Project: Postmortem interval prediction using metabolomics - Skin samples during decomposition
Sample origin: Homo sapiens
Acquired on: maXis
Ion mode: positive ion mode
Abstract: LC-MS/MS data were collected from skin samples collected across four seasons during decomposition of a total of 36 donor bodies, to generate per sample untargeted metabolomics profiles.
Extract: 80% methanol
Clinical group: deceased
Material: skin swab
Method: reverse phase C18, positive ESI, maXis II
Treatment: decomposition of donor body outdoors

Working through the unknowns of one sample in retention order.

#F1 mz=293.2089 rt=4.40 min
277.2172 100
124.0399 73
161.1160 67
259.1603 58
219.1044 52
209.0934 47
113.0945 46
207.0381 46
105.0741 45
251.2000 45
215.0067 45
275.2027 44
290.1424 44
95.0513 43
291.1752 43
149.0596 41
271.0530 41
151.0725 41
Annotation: Ion formula C18H29O3+; adduct and structure open. A better scan would help confirm this. Some main peaks are unassigned, so the spectrum may be mixed.

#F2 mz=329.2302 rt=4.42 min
211.1307 100 C12H19O3+
293.2138 65 C18H29O3+ loss of 2 H2O
311.2228 41 C18H31O4+ loss of H2O
293.1822 29
193.1182 21
295.1989 17
175.0695 15
312.2149 15
313.2421 12
185.1130 11
309.2144 11
157.1157 11
276.2091 11
177.1307 10
149.0459 10 C5H9O5+
149.0619 10
277.2132 10
79.0505 10
Annotation: Tentative composition C18H33O5+. Estimated probability 0.58.

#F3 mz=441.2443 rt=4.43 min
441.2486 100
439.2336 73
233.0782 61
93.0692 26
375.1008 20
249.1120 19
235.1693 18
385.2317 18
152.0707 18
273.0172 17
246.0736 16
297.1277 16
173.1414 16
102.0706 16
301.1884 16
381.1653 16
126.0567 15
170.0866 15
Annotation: By mass alone: 126.0567 C6H8NO2+. No confident formula. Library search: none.
